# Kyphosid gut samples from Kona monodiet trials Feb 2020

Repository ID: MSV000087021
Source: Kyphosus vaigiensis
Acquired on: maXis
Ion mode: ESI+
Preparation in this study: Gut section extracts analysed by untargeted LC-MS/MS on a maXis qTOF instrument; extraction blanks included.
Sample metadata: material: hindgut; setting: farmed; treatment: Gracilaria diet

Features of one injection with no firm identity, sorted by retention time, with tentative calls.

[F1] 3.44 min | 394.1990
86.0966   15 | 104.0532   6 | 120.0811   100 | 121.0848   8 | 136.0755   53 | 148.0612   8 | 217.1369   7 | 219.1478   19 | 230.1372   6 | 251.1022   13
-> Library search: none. No confident formula. Low-mass fragments fit 136.0755 C8H10NO+, 120.0811 C8H10N+, 86.0966 C5H12N+. Possible markers: 136.0755 (tyrosine immonium), 120.0811 (phenylalanine immonium), 86.0966 (leucine or isoleucine immonium).

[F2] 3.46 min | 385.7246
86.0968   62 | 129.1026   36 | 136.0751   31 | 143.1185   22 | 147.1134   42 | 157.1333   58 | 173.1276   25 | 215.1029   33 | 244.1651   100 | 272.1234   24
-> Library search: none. No confident formula. Low-mass fragments fit 157.1333 C8H17N2O+, 143.1185 C7H15N2O+, 129.1026 C6H13N2O+, 86.0968 C5H12N+. Possible markers: 86.0968 (leucine or isoleucine immonium).

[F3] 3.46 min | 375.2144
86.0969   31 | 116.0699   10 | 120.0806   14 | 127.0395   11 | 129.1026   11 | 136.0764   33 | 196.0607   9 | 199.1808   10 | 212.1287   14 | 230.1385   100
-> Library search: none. No confident formula. Low-mass fragments fit 129.1026 C6H13N2O+, 127.0395 C6H7O3+, 120.0806 C8H10N+, 86.0969 C5H12N+. Possible markers: 86.0969 (leucine or isoleucine immonium).

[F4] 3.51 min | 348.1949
86.0969   33 <C5H12N+> | 104.0522   17 <C4H10NS+> | 116.0694   16 | 120.0808   24 <C8H10N+> | 129.1017   19 <C6H13N2O+> | 135.0795   18 <C9H11O+> | 147.0809   33 <C10H11O+> | 150.0583   34 <C5H12NO2S+> | 155.1181   15 <C8H15N2O+> | 171.1492   100 <C9H19N2O+>
-> C15H30N3O4S+; most likely C15H29N3O4S as [M+H]+. No structure assigned. Confidence 0.76.

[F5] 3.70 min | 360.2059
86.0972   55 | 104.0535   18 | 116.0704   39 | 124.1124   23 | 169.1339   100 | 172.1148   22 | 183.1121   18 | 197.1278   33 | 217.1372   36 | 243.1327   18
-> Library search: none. No confident formula. Low-mass fragments fit 169.1339 C9H17N2O+, 124.1124 C8H14N+, 116.0704 C5H10NO2+.

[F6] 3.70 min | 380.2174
86.0969   44 <C5H12N+> | 110.0716   20 <C5H8N3+> | 120.0809   100 <C8H10N+> | 129.1028   36 <C6H13N2O+> | 136.0751   54 <C8H10NO+> | 158.1003   22 | 173.1274   29 <C8H17N2O2+> | 201.1236   34 <C9H17N2O3+> | 203.1215   15 | 233.1641   18 <C14H21N2O+>
-> C19H30N3O5+; most likely C19H29N3O5 as [M+H]+. No structure assigned. Confidence 0.73.

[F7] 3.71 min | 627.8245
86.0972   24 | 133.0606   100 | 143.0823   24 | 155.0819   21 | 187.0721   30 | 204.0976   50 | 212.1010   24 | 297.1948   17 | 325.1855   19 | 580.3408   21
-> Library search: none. No confident formula. Low-mass fragments fit 155.0819 C7H11N2O2+.

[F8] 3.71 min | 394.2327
86.0967   100 <C5H12N+> | 110.0711   15 <C5H8N3+> | 116.0699   20 <C5H10NO2+> | 120.0808   76 <C8H10N+> | 129.1027   16 <C6H13N2O+> | 136.0755   87 <C8H10NO+> | 167.0813   16 <C8H11N2O2+> | 185.1651   65 <C10H21N2O+> | 213.1603   11 <C11H21N2O2+> | 249.1593   15 <C14H21N2O2+>
-> Best ion formula, uncertain: C20H32N3O5+. This scan alone may not settle the call. Confidence 0.75.

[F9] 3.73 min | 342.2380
84.0453   15 <C4H6NO+> | 86.0967   100 <C5H12N+> | 110.0706   26 <C5H8N3+> | 116.0712   70 <C5H10NO2+> | 120.0797   21 | 129.1029   22 <C6H13N2O+> | 136.0745   16 | 199.1812   62 <C11H23N2O+> | 219.1132   18 | 251.1410   14
-> Tentatively Ile-Ile-Pro, CCC(C)C(N)C(=O)NC(C(=O)N1CCCC1C(=O)O)C(C)CC or a related isomer (C17H31N3O4, [M+H]+). Class: Carboxylic acids and derivatives. This scan alone may not settle the call. Confidence 0.52.
Chance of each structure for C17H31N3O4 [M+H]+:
- Ile-Ile-Pro, CCC(C)C(N)C(=O)NC(C(=O)N1CCCC1C(=O)O)C(C)CC (0.22)
- Ile-Leu-Pro, CCC(C)C(N)C(=O)NC(CC(C)C)C(=O)N1CCCC1C(=O)O (0.07)
- Leu-Ile-Pro, CCC(C)C(NC(=O)C(N)CC(C)C)C(=O)N1CCCC1C(=O)O (0.05)
- Leu-Leu-Pro, CC(C)CC(N)C(=O)NC(CC(C)C)C(=O)N1CCCC1C(=O)O (0.04)
- something else (0.62)

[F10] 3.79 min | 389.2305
86.0970   35 <C5H12N+> | 110.0712   11 | 116.0706   13 <C5H10NO2+> | 120.0811   30 <C8H10N+> | 129.1021   28 <C6H13N2O+> | 136.0763   36 <C8H10NO+> | 143.1174   12 <C7H15N2O+> | 212.1288   15 <C11H18NO3+> | 230.1382   100 <C11H20NO4+> | 231.1423   11
-> Best ion formula, uncertain: C18H33N2O7+. This scan alone may not settle the call. Confidence 0.52.

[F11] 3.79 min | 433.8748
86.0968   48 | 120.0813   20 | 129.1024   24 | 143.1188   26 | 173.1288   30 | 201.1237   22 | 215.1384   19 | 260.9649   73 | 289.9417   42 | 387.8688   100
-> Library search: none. No confident formula. Neutral losses: CH2O2 to 387.8688. Low-mass fragments fit 173.1288 C8H17N2O2+, 129.1024 C6H13N2O+, 120.0813 C8H10N+, 86.0968 C5H12N+. Possible markers: 120.0813 (phenylalanine immonium), 86.0968 (leucine or isoleucine immonium).

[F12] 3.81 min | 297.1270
84.0819   7 | 86.0958   10 <C5H12N+> | 104.0528   51 <C4H10NS+> | 110.0712   15 | 120.0808   100 <C8H10N+> | 130.0640   7 | 136.0741   7 | 166.0879   13 | 175.0872   11 <C10H11N2O+> | 249.1236   7 <C13H17N2O3+>
-> [M+H]+ of C14H20N2O3S; probably H-Met-Phe-OH, CSCCC(N)C(=O)NC(Cc1ccccc1)C(=O)O or a near isomer. Confidence 0.82.
Chance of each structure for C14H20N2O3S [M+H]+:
- H-Met-Phe-OH, CSCCC(N)C(=O)NC(Cc1ccccc1)C(=O)O (0.47)
- something else (0.53)

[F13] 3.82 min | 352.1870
86.0967   23 <C5H12N+> | 102.0552   7 <C4H8NO2+> | 114.0917   9 <C6H12NO+> | 120.0807   89 <C8H10N+> | 136.0764   13 <C8H10NO+> | 159.1128   100 <C7H15N2O2+> | 160.1145   10 | 166.0854   13 <C9H12NO2+> | 173.1284   7 <C8H17N2O2+> | 207.1126   7 <C11H15N2O2+>
-> Tentatively Val-Ser-Phe, CC(C)C(N)C(=O)NC(CO)C(=O)NC(Cc1ccccc1)C(=O)O or a related isomer (C17H25N3O5, [M+H]+). Confidence 0.52.

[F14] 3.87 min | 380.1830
116.0703   19 <C5H10NO2+> | 120.0811   52 <C8H10N+> | 127.0868   18 <C6H11N2O+> | 142.0868   30 <C7H12NO2+> | 166.0855   14 <C9H12NO2+> | 169.0968   9 <C8H13N2O2+> | 180.1021   41 <C10H14NO2+> | 187.1074   100 <C8H15N2O3+> | 196.0591   12 | 301.1555   32 <C17H21N2O3+>
-> Tentatively Phe-Val-Asp, CC(C)C(NC(=O)C(N)Cc1ccccc1)C(=O)NC(CC(=O)O)C(=O)O or a related isomer (C18H25N3O6, [M+H]+). This scan alone may not settle the call. Confidence 0.51.

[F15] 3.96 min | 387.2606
84.0816   21 <C5H10N+> | 86.0962   100 <C5H12N+> | 120.0808   28 <C8H10N+> | 129.1030   67 <C6H13N2O+> | 136.0761   23 <C8H10NO+> | 143.1182   31 <C7H15N2O+> | 157.0972   27 <C7H13N2O2+> | 157.1318   49 | 173.1283   25 <C8H17N2O2+> | 185.1261   19
-> C18H35N4O5+; most likely C18H34N4O5 as [M+H]+. No structure assigned. Confidence 0.88.

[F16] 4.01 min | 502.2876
86.0970   83 <C5H12N+> | 120.0805   44 <C8H10N+> | 129.1026   35 <C6H13N2O+> | 143.1175   30 <C7H15N2O+> | 189.1239   31 <C8H17N2O3+> | 197.1287   43 <C10H17N2O2+> | 201.1245   57 | 215.1387   100 <C10H19N2O3+> | 229.1545   32 <C11H21N2O3+> | 243.1336   30 <C11H19N2O4+>
-> Best ion formula, uncertain: C22H40N5O8+. This spectrum alone may not be enough to confirm it. Confidence 0.61.

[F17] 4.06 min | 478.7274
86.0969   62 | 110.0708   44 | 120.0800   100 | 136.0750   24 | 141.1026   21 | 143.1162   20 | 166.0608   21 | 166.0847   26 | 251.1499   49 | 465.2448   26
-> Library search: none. No confident formula. Low-mass fragments fit 141.1026 C7H13N2O+, 110.0708 C5H8N3+, 86.0969 C5H12N+. Possible markers: 110.0708 (histidine immonium), 86.0969 (leucine or isoleucine immonium).

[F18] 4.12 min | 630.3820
86.0969   51 <C5H12N+> | 120.0801   26 <C8H10N+> | 159.1131   64 <C7H15N2O2+> | 185.1289   58 <C9H17N2O2+> | 187.1076   99 <C8H15N2O3+> | 189.1232   51 <C8H17N2O3+> | 229.1547   28 <C11H21N2O3+> | 300.1929   100 | 301.1933   25 | 371.2277   59
-> Best ion formula, uncertain: C28H52N7O9+. Confidence 0.55.
Chance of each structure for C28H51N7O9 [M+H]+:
- CCC(C)C(NC(=O)CNC(=O)C(N)CO)C(=O)NC(C)C(=O)NC(C(=O)NC(C)C(=O)NC(CC(C)C)C(=O)O)C(C)C (0.10)
- something else (0.90)

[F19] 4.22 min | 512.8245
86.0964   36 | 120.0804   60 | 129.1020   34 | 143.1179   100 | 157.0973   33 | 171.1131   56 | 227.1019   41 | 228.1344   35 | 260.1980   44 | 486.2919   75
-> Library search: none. No confident formula. Low-mass fragments fit 171.1131 C8H15N2O2+, 157.0973 C7H13N2O2+, 143.1179 C7H15N2O+, 129.1020 C6H13N2O+, 120.0804 C8H10N+, 86.0964 C5H12N+. Possible markers: 120.0804 (phenylalanine immonium), 86.0964 (leucine or isoleucine immonium).

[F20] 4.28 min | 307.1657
86.0985   5 | 120.0801   5 <C8H10N+> | 124.0758   14 <C7H10NO+> | 136.0759   73 <C8H10NO+> | 137.0786   12 | 138.0912   62 <C8H12NO+> | 152.0696   9 <C8H10NO2+> | 164.0704   100 <C9H10NO2+> | 165.0723   5 | 166.0860   6 <C9H12NO2+>
-> Best ion formula, uncertain: C16H23N2O4+. This spectrum alone may not be enough to confirm it. Confidence 0.69.

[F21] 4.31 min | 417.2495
86.0968   71 <C5H12N+> | 122.0596   32 <C7H8NO+> | 124.0760   56 <C7H10NO+> | 136.0755   27 <C8H10NO+> | 159.0916   24 <C10H11N2+> | 185.1657   43 <C10H21N2O+> | 188.0708   88 <C11H10NO2+> | 205.0967   22 <C11H13N2O2+> | 343.1653   100 <C19H23N2O4+> | 344.1686   47
-> Tentatively CC(C)CC(NC(=O)C(N)C(C)C)C(=O)NC(Cc1c[nH]c2ccccc12)C(=O)O or a related isomer (C22H32N4O4, [M+H]+). Confidence 0.51.
Chance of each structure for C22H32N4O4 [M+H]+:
- CC(C)CC(NC(=O)C(N)C(C)C)C(=O)NC(Cc1c[nH]c2ccccc12)C(=O)O (0.20)
- CC(C)CC(N)C(=O)NC(C(=O)NC(Cc1c[nH]c2ccccc12)C(=O)O)C(C)C (0.06)
- CCC(C)C(NC(=O)C(N)C(C)C)C(=O)NC(Cc1c[nH]c2ccccc12)C(=O)O (0.06)
- CCC(C)C(N)C(=O)NC(C(=O)NC(Cc1c[nH]c2ccccc12)C(=O)O)C(C)C (0.05)
- something else (0.63)

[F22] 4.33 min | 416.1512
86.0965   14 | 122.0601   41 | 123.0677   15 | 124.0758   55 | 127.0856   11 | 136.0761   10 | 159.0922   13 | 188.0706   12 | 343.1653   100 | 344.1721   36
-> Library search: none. No confident formula. Low-mass fragments fit 159.0922 C10H11N2+, 136.0761 C8H10NO+, 124.0758 C7H10NO+, 122.0601 C7H8NO+, 86.0965 C5H12N+.

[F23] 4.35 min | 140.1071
82.0657   4 <C5H8N+> | 95.0881   5 | 96.0447   9 <C5H6NO+> | 107.0739   5 | 110.0602   100 <C6H8NO+> | 111.0670   46 | 112.0747   7 <C6H10NO+> | 122.0954   5 <C8H12N+> | 140.1073   18 <C8H14NO+ (precursor)>
-> C8H14NO+; most likely C8H13NO as [M+H]+. No structure assigned. This spectrum alone may not be enough to confirm it. Confidence 0.70.

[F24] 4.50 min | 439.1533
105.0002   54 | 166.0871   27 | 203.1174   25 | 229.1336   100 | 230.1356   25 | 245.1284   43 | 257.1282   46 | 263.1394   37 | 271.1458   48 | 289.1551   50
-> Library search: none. No confident formula.

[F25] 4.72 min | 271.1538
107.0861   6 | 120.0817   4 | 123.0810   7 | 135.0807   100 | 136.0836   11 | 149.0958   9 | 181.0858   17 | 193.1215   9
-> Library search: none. Candidate ion formulas, none certain: C14H23O5+ (score 0.89, explains 83%). If right, neutral C14H22O5, [M+H]+. Under C14H23O5+: assigned ions: 193.1215 C12H17O2+, 181.0858 C10H13O3+, 149.0958 C10H13O+, 135.0807 C9H11O+, 123.0810 C8H11O+, 107.0861 C8H11+.

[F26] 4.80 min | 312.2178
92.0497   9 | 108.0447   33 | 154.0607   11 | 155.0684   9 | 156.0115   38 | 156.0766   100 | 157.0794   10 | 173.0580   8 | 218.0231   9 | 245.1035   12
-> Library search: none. No confident formula. Low-mass fragments fit 108.0447 C6H6NO+, 92.0497 C6H6N+.

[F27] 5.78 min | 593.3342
124.0749   5 <C7H10NO+> | 180.1015   100 <C10H14NO2+> | 181.1058   13 | 184.0721   6 <C7H10N3O3+> | 303.1699   65 <C17H23N2O3+> | 304.1743   19 | 305.1768   2 | 343.1659   7 <C19H23N2O4+> | 344.1736   10 <C19H24N2O4+•> | 468.2444   8
-> Tentatively Urobilinogen, CCC1=C(C)C(Cc2[nH]c(Cc3[nH]c(CC4NC(=O)C(C)=C4CC)c(C)c3CCC(=O)O)c(CCC(=O)O)c2C)NC1=O (C33H44N4O6, [M+H]+). Confidence 0.65.
Chance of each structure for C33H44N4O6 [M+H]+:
- Urobilinogen, CCC1=C(C)C(Cc2[nH]c(Cc3[nH]c(CC4NC(=O)C(C)=C4CC)c(C)c3CCC(=O)O)c(CCC(=O)O)c2C)NC1=O (0.65)
- CCC1=C(C)C(Cc2[nH]c(Cc3[nH]c(CC4NC(=O)C(CC)=C4C)c(C)c3CCC(=O)O)c(CCC(=O)O)c2C)NC1=O (0.06)
- something else (0.29)

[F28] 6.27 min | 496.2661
98.9853   11 | 104.1073   17 <C5H14NO+> | 155.0102   17 <C3H8O5P+> | 173.0212   12 <C3H10O6P+> | 184.0731   100 <C5H15NO4P+> | 185.0775   12 | 311.2572   87 <C19H35O3+> | 312.2645   16 | 435.1888   11 | 494.3230   11
-> Tentatively the lipid LPS 16:1 (C22H42NO9P, [M+H]+). Confidence 0.54.

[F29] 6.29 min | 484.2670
88.0398   6 <C3H6NO2+> | 98.9858   7 | 104.1069   6 <C5H14NO+> | 155.0104   19 <C3H8O5P+> | 173.0206   10 <C3H10O6P+> | 184.0735   22 <C5H15NO4P+> | 299.2587   100 <C18H35O3+> | 300.2616   24 | 312.2549   11 | 423.1896   7
-> Tentatively the lipid LPS 15:0 (C21H42NO9P, [M+H]+). Confidence 0.60.

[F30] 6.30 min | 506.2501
195.0024   17 <C3H9NaO6P+> | 207.9982   28 <C3H8NNaO6P+> | 299.2584   63 <C18H35O3+> | 300.2615   19 | 339.2504   8 <C18H36NaO4+> | 401.2073   26 | 419.2180   100 | 420.2184   25 | 445.2293   18 | 506.2475   33 <C21H42NNaO9P+ (precursor)>
-> Tentatively the lipid LPS 15:0 (C21H42NO9P, [M+Na]+). Confidence 0.54.

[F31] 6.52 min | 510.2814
88.0399   7 <C3H6NO2+> | 104.1084   23 | 173.0215   10 <C3H10O6P+> | 184.0731   100 <C5H15NO4P+> | 185.0742   5 | 325.2735   64 <C20H37O3+> | 326.2781   15 | 327.2812   5 | 338.2670   14 | 508.3420   14
-> Probably LPS 17:1, C23H44NO9P, as [M+H]+. Confidence 0.71.

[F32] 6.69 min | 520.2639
104.1075   35 <C5H14NO+> | 146.9825   27 <C2H5NaO4P+> | 184.0736   64 | 207.9976   31 <C3H8NNaO6P+> | 313.2740   93 <C19H37O3+> | 415.2191   26 | 433.2335   100 | 434.2336   25 | 459.2481   93 <C21H41NaO7P+> | 520.2640   22 <C22H44NNaO9P+ (precursor)>
-> Tentatively the lipid LPS 16:0 (C22H44NO9P, [M+Na]+). Confidence 0.53.

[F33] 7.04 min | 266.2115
125.0474   22 <C6H7NO2+•> | 126.0490   5 | 138.0533   4 | 266.2111   100 <C16H28NO2+ (precursor)>
-> Best ion formula, uncertain: C16H28NO2+. Confidence 0.51.
Chance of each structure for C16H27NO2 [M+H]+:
- 4-hydroxy-6-undecyl-1H-pyridin-2-one, CCCCCCCCCCCc1cc(O)cc(=O)[nH]1 (0.12)
- something else (0.88)

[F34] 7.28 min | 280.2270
110.0588   1 | 125.0473   13 <C6H7NO2+•> | 138.0552   4 <C7H8NO2+> | 139.0620   2 <C7H9NO2+•> | 149.0225   3 | 150.0916   1 <C9H12NO+> | 194.1534   1 <C12H20NO+> | 252.2319   3 <C16H30NO+> | 262.2144   1 | 280.2266   100 <C17H30NO2+ (precursor)>
-> C17H30NO2+; most likely C17H29NO2 as [M+H]+. No structure assigned. Confidence 0.88.
Chance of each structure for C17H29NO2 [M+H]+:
- 6-dodecyl-4-hydroxy-1H-pyridin-2-one, CCCCCCCCCCCCc1cc(O)cc(=O)[nH]1 (0.16)
- CCCCCCCCCCCCc1[nH]ccc(=O)c1O (in silico) (0.05)
- CCCCCCCCCCCCc1cc(=O)c(O)c[nH]1 (in silico) (0.03)
- something else (0.76)
